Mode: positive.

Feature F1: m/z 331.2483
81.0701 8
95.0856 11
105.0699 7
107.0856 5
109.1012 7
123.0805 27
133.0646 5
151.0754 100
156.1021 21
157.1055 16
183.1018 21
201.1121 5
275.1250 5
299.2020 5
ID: Likely formula C18H34O5 ([M+H]+, ion C18H35O5+). Estimated probability 0.83. RT = 634 s.
Annotated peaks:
- 81.0701 C6H9+
- 95.0856 C7H11+
- 105.0699 C8H9+
- 107.0856 C8H11+
- 109.1012 C8H13+
- 123.0805 C8H11O+
- 133.0646 C9H9O+
- 151.0754 C9H11O2+
- 201.1121 C10H17O4+

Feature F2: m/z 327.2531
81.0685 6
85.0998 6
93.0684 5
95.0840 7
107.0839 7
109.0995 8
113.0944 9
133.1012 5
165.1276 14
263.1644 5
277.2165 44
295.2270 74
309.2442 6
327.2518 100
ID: Mass differences fit CH4O to 295.2270. Formula candidates: C19H35O4+, score 0.83. The first would be C19H34O4 as [M+H]+. If C19H35O4+: main product ions: 295.2270 C18H31O3+, 277.2165 C18H29O2+, 165.1276 C11H17O+, 133.1012 C10H13+. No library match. RT = 639 s

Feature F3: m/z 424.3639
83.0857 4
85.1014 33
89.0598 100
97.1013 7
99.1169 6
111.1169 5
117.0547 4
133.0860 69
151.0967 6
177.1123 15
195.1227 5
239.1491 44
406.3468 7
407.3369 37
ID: [M+NH4]+ of C22H46O6; probably Laureth-5, CCCCCCCCCCCCOCCOCCOCCOCCOCCO or a near isomer. Estimated probability 0.80. RT = 639 s.
Possible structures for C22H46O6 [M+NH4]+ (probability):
- Laureth-5, CCCCCCCCCCCCOCCOCCOCCOCCOCCO: 0.80
- other: 0.20
Annotated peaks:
- 85.1014 C6H13+
- 97.1013 C7H13+
- 99.1169 C7H15+
- 111.1169 C8H15+
- 151.0967 C6H15O4+
- 195.1227 C8H19O5+
- 239.1491 C10H23O6+
- 407.3369 C22H47O6+ (NH3 lost)

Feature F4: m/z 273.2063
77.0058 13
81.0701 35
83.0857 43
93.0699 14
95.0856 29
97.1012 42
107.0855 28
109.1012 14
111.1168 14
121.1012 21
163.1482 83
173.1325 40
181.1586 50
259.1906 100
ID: Likely formula C15H28O4 ([M+H]+, ion C15H29O4+). Class: Fatty Acyls. Estimated probability 0.99. RT = 641 s.
Possible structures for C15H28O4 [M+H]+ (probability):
- Dimethyl brassylate, COC(=O)CCCCCCCCCCCC(=O)OC: 0.15
- other: 0.85
Annotated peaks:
- 81.0701 C6H9+
- 83.0857 C6H11+
- 93.0699 C7H9+
- 95.0856 C7H11+
- 97.1012 C7H13+
- 107.0855 C8H11+
- 109.1012 C8H13+
- 111.1168 C8H15+
- 121.1012 C9H13+
- 163.1482 C12H19+
- 173.1325 C13H17+
- 181.1586 C12H21O+ (C3H8O3 lost)
- 259.1906 C14H27O4+ (CH2 lost)

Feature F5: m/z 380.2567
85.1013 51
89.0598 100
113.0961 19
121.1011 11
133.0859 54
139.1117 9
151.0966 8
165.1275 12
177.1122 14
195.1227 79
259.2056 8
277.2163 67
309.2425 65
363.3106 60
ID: Formula candidates: C18H39NO5P+, score 0.52. The first would be C18H38NO5P as [M+H]+. If C18H39NO5P+: fragment formulas: 277.2163 C18H29O2+, 165.1275 C11H17O+, 139.1117 C9H15O+, 121.1011 C9H13+, 113.0961 C7H13O+, 85.1013 C6H13+. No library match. RT = 642 s

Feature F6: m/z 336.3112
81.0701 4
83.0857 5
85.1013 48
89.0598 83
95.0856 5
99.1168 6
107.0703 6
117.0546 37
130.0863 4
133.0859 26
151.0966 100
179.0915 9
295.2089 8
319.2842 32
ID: [M+NH4]+ of C18H38O4; probably Triethylene Glycol Monododecyl Ether, CCCCCCCCCCCCOCCOCCOCCO or a near isomer. Class: Organooxygen compounds. Estimated probability 0.70. RT = 642 s.
Possible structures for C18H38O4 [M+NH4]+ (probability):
- Triethylene Glycol Monododecyl Ether, CCCCCCCCCCCCOCCOCCOCCO: 0.70
- 2-[2-[2-(10-methylundecoxy)ethoxy]ethoxy]ethanol, CC(C)CCCCCCCCCOCCOCCOCCO: 0.06
- 2-[2-[2-(3-methylundecoxy)ethoxy]ethoxy]ethanol, CCCCCCCCC(C)CCOCCOCCOCCO: 0.05
- 2-[2-[2-(9-methylundecoxy)ethoxy]ethoxy]ethanol, CCC(C)CCCCCCCCOCCOCCOCCO: 0.04
- 2-[2-[2-(5-methylundecoxy)ethoxy]ethoxy]ethanol, CCCCCCC(C)CCCCOCCOCCOCCO: 0.03
- other: 0.12
Annotated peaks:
- 83.0857 C6H11+
- 85.1013 C6H13+
- 95.0856 C7H11+
- 99.1168 C7H15+
- 107.0703 C4H11O3+
- 117.0546 C5H9O3+
- 151.0966 C6H15O4+
- 319.2842 C18H39O4+ (NH3 lost)

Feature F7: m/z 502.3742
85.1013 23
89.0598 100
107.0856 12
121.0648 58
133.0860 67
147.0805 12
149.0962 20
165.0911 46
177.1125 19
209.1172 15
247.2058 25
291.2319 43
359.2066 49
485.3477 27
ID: [M+NH4]+ of C27H48O7; a weak lead is CCCCCCCCCc1ccc(OCCOCCOCCOCCOCCOCCO)cc1 or something close to it. Class: Benzene and substituted derivatives. Estimated probability 0.51. RT = 643 s.
Possible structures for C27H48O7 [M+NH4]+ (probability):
- CCCCCCC(C)(C)c1ccc(OCCOCCOCCOCCOCCOCCO)cc1: 0.21
- CCCCCCCCCc1ccc(OCCOCCOCCOCCOCCOCCO)cc1: 0.14
- other: 0.65
Annotated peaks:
- 85.1013 C6H13+
- 107.0856 C8H11+
- 121.0648 C8H9O+
- 147.0805 C10H11O+
- 149.0962 C10H13O+
- 165.0911 C10H13O2+
- 209.1172 C12H17O3+
- 247.2058 C17H27O+
- 359.2066 C18H31O7+
- 485.3477 C27H49O7+ (NH3 lost)

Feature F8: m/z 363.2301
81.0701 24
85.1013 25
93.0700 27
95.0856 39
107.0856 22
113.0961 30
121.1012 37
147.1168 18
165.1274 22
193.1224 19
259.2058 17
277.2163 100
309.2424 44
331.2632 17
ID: Fragments with one fitting formula: 165.1274 C11H17O+, 147.1168 C11H15+, 121.1012 C9H13+, 113.0961 C7H13O+, 107.0856 C8H11+, 95.0856 C7H11+, 93.0700 C7H9+, 85.1013 C6H13+, 81.0701 C6H9+. Formula: undetermined. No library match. RT = 644 s

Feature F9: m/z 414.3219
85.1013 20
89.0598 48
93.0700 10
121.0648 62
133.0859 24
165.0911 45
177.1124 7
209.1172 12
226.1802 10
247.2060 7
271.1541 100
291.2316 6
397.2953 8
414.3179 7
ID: Likely formula C23H40O5 ([M+NH4]+, ion C23H44NO5+). Estimated probability 0.99. RT = 644 s.
Possible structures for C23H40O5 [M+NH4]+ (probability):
- CCCCCCC(C)(C)c1ccc(OCCOCCOCCOCCO)cc1: 0.30
- other: 0.70
Annotated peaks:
- 85.1013 C6H13+
- 93.0700 C7H9+
- 121.0648 C8H9O+
- 165.0911 C10H13O2+
- 209.1172 C12H17O3+
- 226.1802 C13H24NO2+
- 271.1541 C14H23O5+
- 397.2953 C23H41O5+ (NH3 lost)
- 414.3179 precursor

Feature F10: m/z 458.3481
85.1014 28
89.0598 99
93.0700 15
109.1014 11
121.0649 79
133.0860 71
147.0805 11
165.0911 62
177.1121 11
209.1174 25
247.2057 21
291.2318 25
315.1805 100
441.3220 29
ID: [M+NH4]+ of C25H44O6; a weak lead is CCCCCCCCCc1ccc(OCCOCCOCCOCCOCCO)cc1 or something close to it. Class: Benzene and substituted derivatives. Estimated probability 0.51. RT = 644 s.
Possible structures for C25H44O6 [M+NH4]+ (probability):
- CCCCCCC(C)(C)c1ccc(OCCOCCOCCOCCOCCO)cc1: 0.28
- CCCCCCCCCc1ccc(OCCOCCOCCOCCOCCO)cc1: 0.14
- other: 0.58
Annotated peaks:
- 85.1014 C6H13+
- 93.0700 C7H9+
- 109.1014 C8H13+
- 121.0649 C8H9O+
- 147.0805 C10H11O+
- 165.0911 C10H13O2+
- 209.1174 C12H17O3+
- 247.2057 C17H27O+
- 315.1805 C16H27O6+
- 441.3220 C25H45O6+ (NH3 lost)

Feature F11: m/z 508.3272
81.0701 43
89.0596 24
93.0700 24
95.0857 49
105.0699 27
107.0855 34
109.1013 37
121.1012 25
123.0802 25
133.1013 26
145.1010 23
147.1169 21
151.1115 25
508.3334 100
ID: Formula candidates: C28H46NO7+, score 0.90. If C28H46NO7+: assigned ions: 151.1115 C10H15O+, 147.1169 C11H15+, 145.1010 C11H13+, 133.1013 C10H13+, 123.0802 C8H11O+, 121.1012 C9H13+, 109.1013 C8H13+, 107.0855 C8H11+, 105.0699 C8H9+, 95.0857 C7H11+, 93.0700 C7H9+, 81.0701 C6H9+. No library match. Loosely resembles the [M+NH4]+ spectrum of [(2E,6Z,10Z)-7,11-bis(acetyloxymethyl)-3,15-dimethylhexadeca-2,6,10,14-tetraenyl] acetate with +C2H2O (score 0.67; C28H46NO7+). RT = 645 s

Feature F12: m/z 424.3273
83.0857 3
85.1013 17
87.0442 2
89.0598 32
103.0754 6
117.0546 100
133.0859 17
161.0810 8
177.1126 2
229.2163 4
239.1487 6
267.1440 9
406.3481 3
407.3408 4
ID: [M+NH4]+ of C21H42O7; probably CCCCCCCCCCOCCOCCOCCOCCOCC(=O)OC or a near isomer. Class: Carboxylic acids and derivatives. Estimated probability 0.73. RT = 647 s.
Possible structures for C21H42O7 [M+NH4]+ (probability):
- CCCCCCCCCCOCCOCCOCCOCCOCC(=O)OC: 0.73
- other: 0.27
Annotated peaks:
- 85.1013 C6H13+
- 89.0598 C4H9O2+
- 103.0754 C5H11O2+
- 117.0546 C5H9O3+
- 133.0859 C6H13O3+
- 161.0810 C7H13O4+
- 239.1487 C10H23O6+
- 267.1440 C11H23O7+

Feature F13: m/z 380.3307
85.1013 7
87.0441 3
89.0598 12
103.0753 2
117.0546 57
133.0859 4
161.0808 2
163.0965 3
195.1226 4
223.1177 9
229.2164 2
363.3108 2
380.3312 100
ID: Fragments with one fitting formula: 163.0965 C7H15O4+, 133.0859 C6H13O3+, 117.0546 C5H9O3+, 89.0598 C4H9O2+, 85.1013 C6H13+. Formula: undetermined. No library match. RT = 648 s

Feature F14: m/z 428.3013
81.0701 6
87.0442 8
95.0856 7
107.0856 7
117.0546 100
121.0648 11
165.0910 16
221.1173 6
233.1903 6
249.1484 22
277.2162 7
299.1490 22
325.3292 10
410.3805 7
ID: Best ion formula, uncertain: C23H42NO6+. RT = 648 s.
Annotated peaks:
- 81.0701 C6H9+
- 87.0442 C4H7O2+
- 95.0856 C7H11+
- 107.0856 C8H11+
- 117.0546 C5H9O3+
- 121.0648 C8H9O+
- 165.0910 C10H13O2+
- 221.1173 C13H17O3+
- 233.1903 C16H25O+
- 277.2162 C18H29O2+
- 299.1490 C15H23O6+

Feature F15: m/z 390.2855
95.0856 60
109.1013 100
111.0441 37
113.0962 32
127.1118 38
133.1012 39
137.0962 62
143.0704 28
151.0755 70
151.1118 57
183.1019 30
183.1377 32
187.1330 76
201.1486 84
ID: Composition C20H40NO6+; not identified further. This scan alone may not settle the call. Estimated probability 0.95. RT = 651 s.
Annotated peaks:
- 95.0856 C7H11+
- 109.1013 C8H13+
- 111.0441 C6H7O2+
- 113.0962 C7H13O+
- 127.1118 C8H15O+
- 133.1012 C10H13+
- 137.0962 C9H13O+
- 143.0704 C7H11O3+
- 151.0755 C9H11O2+
- 151.1118 C10H15O+
- 183.1019 C10H15O3+
- 183.1377 C11H19O2+
- 187.1330 C10H19O3+
- 201.1486 C11H21O3+

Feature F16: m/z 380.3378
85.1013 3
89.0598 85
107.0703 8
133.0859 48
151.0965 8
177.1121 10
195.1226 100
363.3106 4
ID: Fragments with one fitting formula: 151.0965 C6H15O4+, 133.0859 C6H13O3+, 107.0703 C4H11O3+, 89.0598 C4H9O2+. Formula: undetermined. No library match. RT = 651 s

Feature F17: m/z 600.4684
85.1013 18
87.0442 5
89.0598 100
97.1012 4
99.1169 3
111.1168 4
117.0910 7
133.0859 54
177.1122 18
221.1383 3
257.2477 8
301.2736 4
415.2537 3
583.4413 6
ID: [M+NH4]+ of C30H62O10; a weak lead is CCCCCCCCCCOCC(C)OCC(C)OCCOCCOCCOCCOCCOCCOCCO or something close to it. Class: Organooxygen compounds. Estimated probability 0.50. RT = 652 s.
Possible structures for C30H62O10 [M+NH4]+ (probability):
- CCCCCCCCCCOCC(C)OCC(C)OCCOCCOCCOCCOCCOCCOCCO: 0.50
- Polidocanol, CCCCCCCCCCCCOCCOCCOCCOCCOCCOCCOCCOCCOCCO: 0.03
- other: 0.47
Annotated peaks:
- 85.1013 C6H13+
- 87.0442 C4H7O2+
- 89.0598 C4H9O2+
- 97.1012 C7H13+
- 117.0910 C6H13O2+
- 133.0859 C6H13O3+
- 177.1122 C8H17O4+
- 257.2477 C16H33O2+
- 301.2736 C18H37O3+
- 583.4413 C30H63O10+ (NH3 lost)

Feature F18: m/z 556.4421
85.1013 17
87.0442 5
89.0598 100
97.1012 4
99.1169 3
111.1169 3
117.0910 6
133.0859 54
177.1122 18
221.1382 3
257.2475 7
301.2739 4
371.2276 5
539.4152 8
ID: [M+NH4]+ of C28H58O9; a weak lead is Octaethylene glycol monododecyl ether, CCCCCCCCCCCCOCCOCCOCCOCCOCCOCCOCCOCCO or something close to it. Class: Organooxygen compounds. Estimated probability 0.58. RT = 652 s.
Possible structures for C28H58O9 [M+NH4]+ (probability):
- Octaethylene glycol monododecyl ether, CCCCCCCCCCCCOCCOCCOCCOCCOCCOCCOCCOCCO: 0.58
- other: 0.42
Annotated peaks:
- 85.1013 C6H13+
- 87.0442 C4H7O2+
- 89.0598 C4H9O2+
- 117.0910 C6H13O2+
- 133.0859 C6H13O3+
- 177.1122 C8H17O4+
- 257.2475 C16H33O2+
- 301.2739 C18H37O3+
- 371.2276 C16H35O9+
- 539.4152 C28H59O9+ (NH3 lost)

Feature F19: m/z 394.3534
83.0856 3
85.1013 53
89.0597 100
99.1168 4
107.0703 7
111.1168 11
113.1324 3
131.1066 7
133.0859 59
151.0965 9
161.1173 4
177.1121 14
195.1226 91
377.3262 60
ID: Mass differences fit NH3 to 377.3262. Fragments with one fitting formula: 151.0965 C6H15O4+, 133.0859 C6H13O3+, 131.1066 C7H15O2+, 111.1168 C8H15+, 107.0703 C4H11O3+, 89.0597 C4H9O2+, 85.1013 C6H13+. Formula: undetermined. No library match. RT = 653 s

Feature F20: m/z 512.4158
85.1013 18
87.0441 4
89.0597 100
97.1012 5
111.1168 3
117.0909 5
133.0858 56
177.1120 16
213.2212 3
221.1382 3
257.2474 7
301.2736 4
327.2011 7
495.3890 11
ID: [M+NH4]+ of C26H54O8; a weak lead is Dodecylheptaglycol, CCCCCCCCCCCCOCCOCCOCCOCCOCCOCCOCCO or something close to it. Class: Organooxygen compounds. Estimated probability 0.56. RT = 653 s.
Possible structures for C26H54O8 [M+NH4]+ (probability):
- Dodecylheptaglycol, CCCCCCCCCCCCOCCOCCOCCOCCOCCOCCOCCO: 0.56
- other: 0.44
Annotated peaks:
- 85.1013 C6H13+
- 89.0597 C4H9O2+
- 97.1012 C7H13+
- 117.0909 C6H13O2+
- 133.0858 C6H13O3+
- 177.1120 C8H17O4+
- 257.2474 C16H33O2+
- 327.2011 C14H31O8+
- 495.3890 C26H55O8+ (NH3 lost)

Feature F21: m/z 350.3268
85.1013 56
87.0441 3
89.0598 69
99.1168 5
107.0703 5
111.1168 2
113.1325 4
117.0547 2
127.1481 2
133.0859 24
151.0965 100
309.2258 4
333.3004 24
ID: [M+NH4]+ of C19H40O4; a weak lead is 2-[2-(2-tridecoxyethoxy)ethoxy]ethanol, CCCCCCCCCCCCCOCCOCCOCCO or something close to it. Class: Organooxygen compounds. Estimated probability 0.57. RT = 653 s.
Possible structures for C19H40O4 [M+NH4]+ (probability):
- 2-[2-(2-tridecoxyethoxy)ethoxy]ethanol, CCCCCCCCCCCCCOCCOCCOCCO: 0.57
- other: 0.43
Annotated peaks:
- 85.1013 C6H13+
- 99.1168 C7H15+
- 107.0703 C4H11O3+
- 113.1325 C8H17+
- 151.0965 C6H15O4+
- 333.3004 C19H41O4+ (NH3 lost)

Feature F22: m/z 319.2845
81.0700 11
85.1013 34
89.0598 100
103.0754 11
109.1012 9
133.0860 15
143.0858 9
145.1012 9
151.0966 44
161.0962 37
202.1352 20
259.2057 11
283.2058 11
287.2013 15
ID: [M+H]+ of C18H38O4; a weak lead is Triethylene Glycol Monododecyl Ether, CCCCCCCCCCCCOCCOCCOCCO or something close to it. This scan alone may not settle the call. Estimated probability 0.51. RT = 653 s.
Annotated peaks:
- 81.0700 C6H9+
- 85.1013 C6H13+
- 103.0754 C5H11O2+
- 109.1012 C8H13+
- 151.0966 C6H15O4+

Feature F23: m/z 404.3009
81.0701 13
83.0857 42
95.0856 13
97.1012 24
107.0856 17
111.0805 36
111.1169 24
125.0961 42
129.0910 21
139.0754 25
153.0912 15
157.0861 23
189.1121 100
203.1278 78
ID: Likely formula C21H38O6 ([M+NH4]+, ion C21H42NO6+). Estimated probability 0.88. RT = 654 s.
Annotated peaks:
- 81.0701 C6H9+
- 83.0857 C6H11+
- 95.0856 C7H11+
- 97.1012 C7H13+
- 107.0856 C8H11+
- 111.0805 C7H11O+
- 111.1169 C8H15+
- 125.0961 C8H13O+
- 129.0910 C7H13O2+
- 139.0754 C8H11O2+
- 153.0912 C9H13O2+
- 157.0861 C8H13O3+
- 189.1121 C9H17O4+
- 203.1278 C10H19O4+

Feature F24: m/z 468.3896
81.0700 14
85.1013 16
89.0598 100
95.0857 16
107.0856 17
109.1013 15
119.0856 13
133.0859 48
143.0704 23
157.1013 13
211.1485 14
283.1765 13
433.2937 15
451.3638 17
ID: Likely formula C24H50O7 ([M+NH4]+, ion C24H54NO7+). Class: Organooxygen compounds. This scan alone may not settle the call. Estimated probability 0.92. RT = 657 s.
Possible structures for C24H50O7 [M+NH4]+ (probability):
- CCCCCCCCCCOCC(C)OCC(C)OCCOCCOCCOCCO (in silico): 0.13
- other: 0.87
Annotated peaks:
- 81.0700 C6H9+
- 85.1013 C6H13+
- 95.0857 C7H11+
- 107.0856 C8H11+
- 109.1013 C8H13+
- 119.0856 C9H11+
- 143.0704 C7H11O3+
- 157.1013 C12H13+
- 211.1485 C16H19+
- 451.3638 C24H51O7+ (NH3 lost)

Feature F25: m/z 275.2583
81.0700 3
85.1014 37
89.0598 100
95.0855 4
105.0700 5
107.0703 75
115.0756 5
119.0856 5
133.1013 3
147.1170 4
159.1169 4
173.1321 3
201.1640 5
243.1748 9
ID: [M+H]+ of C16H34O3; probably 2-(2-dodecoxyethoxy)ethanol, CCCCCCCCCCCCOCCOCCO or a near isomer. Estimated probability 0.73. RT = 657 s.
Possible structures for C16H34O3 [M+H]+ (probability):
- 2-(2-dodecoxyethoxy)ethanol, CCCCCCCCCCCCOCCOCCO: 0.73
- other: 0.27
Annotated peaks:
- 85.1014 C6H13+
- 107.0703 C4H11O3+
- 115.0756 C6H11O2+

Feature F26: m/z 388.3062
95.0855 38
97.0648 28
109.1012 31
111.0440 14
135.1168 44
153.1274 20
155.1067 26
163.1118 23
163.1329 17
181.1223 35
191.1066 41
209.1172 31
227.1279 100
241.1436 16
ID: Best ion formula, uncertain: C21H42NO5+. This scan alone may not settle the call. Estimated probability 0.80. RT = 662 s.
Annotated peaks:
- 95.0855 C7H11+
- 97.0648 C6H9O+
- 109.1012 C8H13+
- 111.0440 C6H7O2+
- 135.1168 C10H15+
- 153.1274 C10H17O+
- 155.1067 C9H15O2+
- 163.1118 C11H15O+
- 163.1329 C8H19O3+
- 181.1223 C11H17O2+
- 191.1066 C12H15O2+
- 209.1172 C12H17O3+

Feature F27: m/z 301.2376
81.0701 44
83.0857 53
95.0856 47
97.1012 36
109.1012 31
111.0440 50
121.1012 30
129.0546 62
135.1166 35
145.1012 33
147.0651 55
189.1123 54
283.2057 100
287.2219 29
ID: Likely formula C17H32O4 ([M+H]+, ion C17H33O4+). Estimated probability 0.92. RT = 663 s.
Annotated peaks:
- 81.0701 C6H9+
- 83.0857 C6H11+
- 95.0856 C7H11+
- 97.1012 C7H13+
- 109.1012 C8H13+
- 111.0440 C6H7O2+
- 121.1012 C9H13+
- 129.0546 C6H9O3+
- 135.1166 C10H15+
- 145.1012 C11H13+
- 147.0651 C6H11O4+
- 189.1123 C9H17O4+
- 287.2219 C16H31O4+ (CH2 lost)

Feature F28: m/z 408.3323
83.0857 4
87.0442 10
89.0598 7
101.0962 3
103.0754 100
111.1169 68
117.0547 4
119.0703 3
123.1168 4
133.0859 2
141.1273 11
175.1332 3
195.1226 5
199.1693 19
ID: Best ion formula, uncertain: C21H46NO6+. Estimated probability 0.67. RT = 663 s.
Annotated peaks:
- 83.0857 C6H11+
- 87.0442 C4H7O2+
- 103.0754 C5H11O2+
- 111.1169 C8H15+
- 123.1168 C9H15+
- 141.1273 C9H17O+
- 195.1226 C8H19O5+
- 199.1693 C12H23O2+

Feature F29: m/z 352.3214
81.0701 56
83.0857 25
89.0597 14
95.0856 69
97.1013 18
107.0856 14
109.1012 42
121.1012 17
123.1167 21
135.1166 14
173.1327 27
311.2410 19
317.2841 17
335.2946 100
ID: A weak lead: FA 22:3, C22H38O2, [M+NH4]+. Estimated probability 0.54. RT = 663 s.
Annotated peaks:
- 81.0701 C6H9+
- 83.0857 C6H11+
- 95.0856 C7H11+
- 97.1013 C7H13+
- 107.0856 C8H11+
- 109.1012 C8H13+
- 121.1012 C9H13+
- 123.1167 C9H15+
- 135.1166 C10H15+
- 173.1327 C13H17+
- 317.2841 C22H37O+ (H2O + NH3 lost)
- 335.2946 C22H39O2+ (NH3 lost)

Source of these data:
Source given for the study: environmental samples
MS platform: Q Exactive
Preparation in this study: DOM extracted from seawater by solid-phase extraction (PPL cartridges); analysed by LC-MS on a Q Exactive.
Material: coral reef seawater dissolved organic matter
Extract: solid-phase extraction (PPL)
Setting: coral reef
Method: Q Exactive LC-MS
Dataset: DOM - Curacao Coral Reef
Tags: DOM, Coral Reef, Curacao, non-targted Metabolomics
